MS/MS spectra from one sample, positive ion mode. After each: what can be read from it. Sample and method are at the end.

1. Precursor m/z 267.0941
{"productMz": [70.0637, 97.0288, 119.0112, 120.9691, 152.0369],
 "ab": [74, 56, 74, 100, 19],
 "annotation": ["C4H8N+ (loss of C6H8NNaO5)", "C5H5O2+ (loss of C5H11N2NaO3)", "", "", ""]}
Call: Best ion formula, uncertain: C10H16N2NaO5+. This ion alone may not settle the call. The spectrum may be mixed. It comes off at 7.1 min.

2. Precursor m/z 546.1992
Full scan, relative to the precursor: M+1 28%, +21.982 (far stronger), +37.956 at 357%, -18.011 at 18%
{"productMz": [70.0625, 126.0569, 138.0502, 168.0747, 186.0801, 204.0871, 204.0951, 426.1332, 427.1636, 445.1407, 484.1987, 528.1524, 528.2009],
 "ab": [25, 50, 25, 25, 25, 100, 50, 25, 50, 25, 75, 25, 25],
 "annotation": ["", "", "", "", "", "C8H14NO5+", "", "", "", "", "C19H34NO13+ (loss of CH2O3)", "", ""]}
Call: [M+H]+ of C20H35NO16; a weak lead is beta-Galp-(1->4)-Glcp-(1->3)-GalpNAc, CC(=O)NC1C(O)OC(CO)C(O)C1OC1OC(CO)C(OC2OC(CO)C(O)C(O)C2O)C(O)C1O or something close to it. Likely class: Organooxygen compounds. A better scan would help confirm this. It comes off at 7.1 min.

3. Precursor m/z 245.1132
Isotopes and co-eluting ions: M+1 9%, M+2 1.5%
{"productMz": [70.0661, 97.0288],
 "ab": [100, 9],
 "annotation": ["C4H8N+ (loss of C6H9NO5)", "C5H5O2+ (loss of C5H12N2O3)"]}
Call: [M+H]+ of C10H16N2O5; a weak lead is Prolylglutamic acid, O=C(O)CCC(NC(=O)C1CCCN1)C(=O)O or something close to it. It comes off at 7.1 min.
Possible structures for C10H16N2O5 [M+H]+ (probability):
  Prolylglutamic acid, O=C(O)CCC(NC(=O)C1CCCN1)C(=O)O 62%
  something else 38%

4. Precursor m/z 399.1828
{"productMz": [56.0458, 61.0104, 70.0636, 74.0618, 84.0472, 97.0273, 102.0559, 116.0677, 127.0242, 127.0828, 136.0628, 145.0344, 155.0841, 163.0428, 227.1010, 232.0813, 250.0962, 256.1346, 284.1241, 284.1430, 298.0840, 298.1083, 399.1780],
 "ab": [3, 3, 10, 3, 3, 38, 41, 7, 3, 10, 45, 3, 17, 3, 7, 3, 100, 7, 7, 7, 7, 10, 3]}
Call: By mass alone: 102.0559 C4H8NO2+, 70.0636 C4H8N+. No confident formula. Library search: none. The spectrum may be mixed. It comes off at 7.1 min.

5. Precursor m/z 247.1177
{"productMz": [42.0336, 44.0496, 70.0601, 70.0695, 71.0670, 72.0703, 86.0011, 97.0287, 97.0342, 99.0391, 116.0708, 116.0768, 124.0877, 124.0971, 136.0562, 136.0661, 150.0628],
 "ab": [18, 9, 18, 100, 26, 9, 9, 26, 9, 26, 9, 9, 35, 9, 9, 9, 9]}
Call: By mass alone: 116.0708 C5H10NO2+, 44.0496 C2H6N+, 42.0336 C2H4N+. No confident formula. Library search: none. The spectrum may be mixed. It comes off at 7.1 min.

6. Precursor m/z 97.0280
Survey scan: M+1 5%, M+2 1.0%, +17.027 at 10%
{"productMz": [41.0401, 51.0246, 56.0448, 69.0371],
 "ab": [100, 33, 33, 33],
 "annotation": ["C3H5+ (loss of C2O2)", "", "", ""]}
Call: Best ion formula, uncertain: C5H5O2+. A better scan would help confirm this. It comes off at 7.1 min.
Possible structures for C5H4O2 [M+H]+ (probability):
  Furfural, O=Cc1ccco1 26%
  2-Pyrone, O=c1cccco1 6%
  4-Pyrone, O=c1ccocc1 3%
  something else 65%

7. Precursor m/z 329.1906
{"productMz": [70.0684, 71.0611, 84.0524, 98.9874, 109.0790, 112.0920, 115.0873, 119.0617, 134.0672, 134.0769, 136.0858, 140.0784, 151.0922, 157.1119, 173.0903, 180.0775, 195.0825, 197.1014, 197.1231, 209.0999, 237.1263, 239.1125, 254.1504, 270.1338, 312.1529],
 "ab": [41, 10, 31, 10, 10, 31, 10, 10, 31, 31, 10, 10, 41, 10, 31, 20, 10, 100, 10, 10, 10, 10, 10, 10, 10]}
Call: By mass alone: 115.0873 C5H11N2O+, 71.0611 C3H7N2+. No confident formula. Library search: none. The spectrum may be mixed. It comes off at 7.1 min.

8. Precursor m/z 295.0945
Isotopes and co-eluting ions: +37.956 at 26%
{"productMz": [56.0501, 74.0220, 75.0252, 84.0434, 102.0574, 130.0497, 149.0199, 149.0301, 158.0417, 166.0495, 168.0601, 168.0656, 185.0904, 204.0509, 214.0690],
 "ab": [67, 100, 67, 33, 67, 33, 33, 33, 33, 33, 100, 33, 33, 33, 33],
 "annotation": ["C3H6N+", "", "C3H7S+", "C4H6NO+", "", "C5H8NO3+ (loss of C5H11NO3S)", "C3H5N2O5+ (loss of C7H14OS)", "", "", "C8H8NO3+ (loss of C2H11NO3S)", "", "C8H10NO3+ (loss of C2H9NO3S)", "C8H13N2O3+ (loss of C2H6O3S)", "C7H10NO6+ (loss of C3H9NS)", "C9H12NO5+ (loss of CH7NOS)"]}
Call: Composition C10H19N2O6S+; not identified further. Likely class: Carboxylic acids and derivatives. It comes off at 7.1 min.

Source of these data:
Species: Homo sapiens
Acquired on: ABI Sciex 6600 TripleTOF
Sample: material: Cultured cells; strain: PLC/PRF/5 (PLC) hepatocellular carcinoma cell line; genotype: circLARP2 knockout; chromatography: HILIC; ACQUITY UPLC BEH Amide (100 x 2.1mm,1.7um)
Study: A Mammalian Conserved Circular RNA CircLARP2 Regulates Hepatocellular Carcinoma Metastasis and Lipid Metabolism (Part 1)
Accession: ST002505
